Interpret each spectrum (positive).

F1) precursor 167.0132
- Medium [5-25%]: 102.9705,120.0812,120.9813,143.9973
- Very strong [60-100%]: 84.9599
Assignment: Reads as calcium adduct ion (CaC5H7N2O2+). Estimated probability 0.86. Retention time: 89 s.

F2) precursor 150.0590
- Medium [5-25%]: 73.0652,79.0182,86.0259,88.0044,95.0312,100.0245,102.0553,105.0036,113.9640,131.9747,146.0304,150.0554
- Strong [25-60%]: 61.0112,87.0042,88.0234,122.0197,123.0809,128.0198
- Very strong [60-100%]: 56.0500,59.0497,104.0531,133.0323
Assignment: Tentatively Methionine, CSCCC(N)C(=O)O (C5H11NO2S, [M+H]+). Estimated probability 0.53. Retention time: 89 s.
Candidates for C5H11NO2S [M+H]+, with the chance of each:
- Methionine, CSCCC(N)C(=O)O (0.53)
- not listed (0.47)
Peaks:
- 56.0500: C3H6N+
- 59.0497: C3H7O+
- 61.0112: C2H5S+
- 73.0652: C4H9O+
- 79.0182: C5H3O+
- 102.0553: C4H8NO2+
- 104.0531: C4H10NS+
- 133.0323: C5H9O2S+

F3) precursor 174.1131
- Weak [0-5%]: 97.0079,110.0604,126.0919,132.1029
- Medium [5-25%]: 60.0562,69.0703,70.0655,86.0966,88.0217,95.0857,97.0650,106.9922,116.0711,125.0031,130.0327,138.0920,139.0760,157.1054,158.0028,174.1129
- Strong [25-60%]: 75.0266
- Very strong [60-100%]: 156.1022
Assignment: Tentative composition C8H16NO3+. Estimated probability 0.71. Retention time: 91 s.
Peaks:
- 69.0703: C5H9+
- 70.0655: C4H8N+
- 86.0966: C5H12N+
- 95.0857: C7H11+
- 97.0650: C6H9O+
- 110.0604: C6H8NO+
- 116.0711: C5H10NO2+
- 126.0919: C7H12NO+
- 132.1029: C6H14NO2+
- 138.0920: C8H12NO+
- 139.0760: C8H11O2+
- 156.1022: C8H14NO2+
- 174.1129: C8H16NO3+ (precursor)

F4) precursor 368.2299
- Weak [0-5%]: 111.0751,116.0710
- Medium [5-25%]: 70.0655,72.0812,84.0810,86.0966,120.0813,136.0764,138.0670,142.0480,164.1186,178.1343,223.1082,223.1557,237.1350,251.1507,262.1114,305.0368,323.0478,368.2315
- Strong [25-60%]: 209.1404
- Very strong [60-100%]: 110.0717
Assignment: Likely formula C17H29N5O4 ([M+H]+, ion C17H30N5O4+). Estimated probability 0.96. Retention time: 91 s.
Candidates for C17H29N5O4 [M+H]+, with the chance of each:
- CCC(C)C(NC(=O)C(NC(=O)C(N)Cc1cnc[nH]1)C(C)C)C(=O)O (0.17)
- CC(C)CC(NC(=O)C(NC(=O)C(N)Cc1cnc[nH]1)C(C)C)C(=O)O (0.06)
- not listed (0.77)
Peaks:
- 70.0655: C4H8N+
- 72.0812: C4H10N+
- 84.0810: C5H10N+
- 86.0966: C5H12N+
- 110.0717: C5H8N3+
- 116.0710: C5H10NO2+
- 120.0813: C8H10N+
- 136.0764: C8H10NO+
- 138.0670: C6H8N3O+
- 142.0480: C4H6N4O2+•
- 164.1186: C9H14N3+
- 178.1343: C10H16N3+
- 209.1404: C10H17N4O+
- 223.1082: C11H15N2O3+
- 223.1557: C11H19N4O+
- 237.1350: C11H17N4O2+
- 251.1507: C12H19N4O2+
- 368.2315: C17H30N5O4+ (precursor)

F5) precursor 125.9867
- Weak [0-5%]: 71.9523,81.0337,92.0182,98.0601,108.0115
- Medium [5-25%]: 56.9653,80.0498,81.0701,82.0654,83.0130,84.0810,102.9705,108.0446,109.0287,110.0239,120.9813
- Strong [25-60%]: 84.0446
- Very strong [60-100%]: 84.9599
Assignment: Reads as calcium adduct ion (CaC3H4NO2+). Estimated probability 0.65. Retention time: 94 s.

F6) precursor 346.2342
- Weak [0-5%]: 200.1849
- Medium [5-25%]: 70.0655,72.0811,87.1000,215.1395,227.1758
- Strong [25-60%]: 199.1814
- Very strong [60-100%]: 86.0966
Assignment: Tentatively Leu-Leu-Thr, CC(C)CC(N)C(=O)NC(CC(C)C)C(=O)NC(C(=O)O)C(C)O or a related isomer (C16H31N3O5, [M+H]+). Class: Polypeptides. Estimated probability 0.51. Retention time: 95 s.
Peaks:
- 70.0655: C4H8N+
- 72.0811: C4H10N+
- 86.0966: C5H12N+
- 199.1814: C11H23N2O+
- 215.1395: C10H19N2O3+
- 227.1758: C12H23N2O2+

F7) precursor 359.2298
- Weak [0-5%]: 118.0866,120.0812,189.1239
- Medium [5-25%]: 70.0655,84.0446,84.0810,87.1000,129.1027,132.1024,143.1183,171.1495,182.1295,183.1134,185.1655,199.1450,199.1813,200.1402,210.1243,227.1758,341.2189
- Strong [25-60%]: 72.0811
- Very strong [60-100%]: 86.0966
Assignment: Tentatively Gln-Val-Leu, CC(C)CC(NC(=O)C(NC(=O)C(N)CCC(N)=O)C(C)C)C(=O)O or a related isomer (C16H30N4O5, [M+H]+). Estimated probability 0.51. Retention time: 99 s.
Candidates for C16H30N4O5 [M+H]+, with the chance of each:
- Gln-Val-Leu, CC(C)CC(NC(=O)C(NC(=O)C(N)CCC(N)=O)C(C)C)C(=O)O (0.18)
- Gln-Val-Ile, CCC(C)C(NC(=O)C(NC(=O)C(N)CCC(N)=O)C(C)C)C(=O)O (0.10)
- Gln-Leu-Val, CC(C)CC(NC(=O)C(N)CCC(N)=O)C(=O)NC(C(=O)O)C(C)C (0.05)
- not listed (0.67)
Peaks:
- 70.0655: C4H8N+
- 72.0811: C4H10N+
- 84.0446: C4H6NO+
- 84.0810: C5H10N+
- 86.0966: C5H12N+
- 118.0866: C5H12NO2+
- 120.0812: C8H10N+
- 129.1027: C6H13N2O+
- 132.1024: C6H14NO2+
- 143.1183: C7H15N2O+
- 171.1495: C9H19N2O+
- 182.1295: C9H16N3O+
- 183.1134: C9H15N2O2+
- 185.1655: C10H21N2O+
- 189.1239: C8H17N2O3+
- 199.1450: C10H19N2O2+
- 199.1813: C11H23N2O+
- 200.1402: C9H18N3O2+
- 210.1243: C10H16N3O2+
- 227.1758: C12H23N2O2+
- 341.2189: C16H29N4O4+

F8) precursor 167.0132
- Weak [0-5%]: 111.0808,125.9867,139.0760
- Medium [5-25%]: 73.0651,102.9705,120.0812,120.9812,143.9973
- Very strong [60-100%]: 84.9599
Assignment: Likely inorganic or metal-containing ion. Estimated probability 0.80. Retention time: 100 s.

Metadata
Source: Mus musculus
Acquired on: Q-Exactive
Preparation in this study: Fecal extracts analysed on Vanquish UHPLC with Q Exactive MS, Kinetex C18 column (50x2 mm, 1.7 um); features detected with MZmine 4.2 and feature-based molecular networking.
Genotype: Apoe knockout
Material: feces
Project: ApoEKO IHC mousegut
